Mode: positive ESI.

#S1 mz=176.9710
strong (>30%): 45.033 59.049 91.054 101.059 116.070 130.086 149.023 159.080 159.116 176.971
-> No confident formula. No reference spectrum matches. RT = 911 s

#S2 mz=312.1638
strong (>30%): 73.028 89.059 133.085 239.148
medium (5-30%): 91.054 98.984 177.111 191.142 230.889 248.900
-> Likely formula C12H22O8 ([M+NH4]+, ion C12H26NO8+). Estimated probability 0.78. RT = 911 s.
Annotated peaks: 239.148 C10H23O6+; 177.111 C8H17O4+; 133.085 C6H13O3+; 91.054 C7H7+; 89.059 C4H9O2+; 73.028 C3H5O2+
Structure candidates for C12H22O8 [M+NH4]+, most likely first: O=COCCOCCOCCOCCOCCOC=O (in silico) (0.14); O=C(O)CCOCCOCCOCCOCCC(=O)O (0.07); other (0.79)

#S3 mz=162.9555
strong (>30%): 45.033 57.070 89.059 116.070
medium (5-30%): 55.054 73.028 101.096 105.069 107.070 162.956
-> No confident formula. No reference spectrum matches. RT = 913 s

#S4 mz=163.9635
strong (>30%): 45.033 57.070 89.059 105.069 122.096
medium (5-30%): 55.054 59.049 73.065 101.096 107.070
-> No confident formula. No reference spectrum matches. RT = 915 s

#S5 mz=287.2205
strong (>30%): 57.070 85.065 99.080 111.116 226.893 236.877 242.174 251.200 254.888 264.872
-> Likely formula C16H30O4 ([M+H]+, ion C16H31O4+). Estimated probability 0.88. RT = 916 s.
Annotated peaks: 251.200 C16H27O2+; 111.116 C8H15+; 99.080 C6H11O+; 85.065 C5H9O+; 57.070 C4H9+

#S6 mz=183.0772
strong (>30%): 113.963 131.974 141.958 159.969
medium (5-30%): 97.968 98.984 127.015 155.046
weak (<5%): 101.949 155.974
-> Best ion formula, uncertain: C6H16O4P+. Much of the strong signal is not assigned to this ion. RT = 919 s

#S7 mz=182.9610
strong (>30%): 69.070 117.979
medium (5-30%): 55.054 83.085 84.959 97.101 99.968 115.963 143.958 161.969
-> No confident formula. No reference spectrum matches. RT = 919 s

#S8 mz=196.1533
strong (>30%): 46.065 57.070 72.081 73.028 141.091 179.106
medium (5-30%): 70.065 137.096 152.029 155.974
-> Best ion formula, uncertain: C8H22NO4+. This spectrum alone may not be enough to confirm it. Estimated probability 0.52. RT = 920 s.
Annotated peaks: 73.028 C3H5O2+; 57.070 C4H9+

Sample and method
Sample origin: Archangium primigenium
Mass spectrometer: Orbitrap Fusion
Method: Orbitrap Fusion
Study: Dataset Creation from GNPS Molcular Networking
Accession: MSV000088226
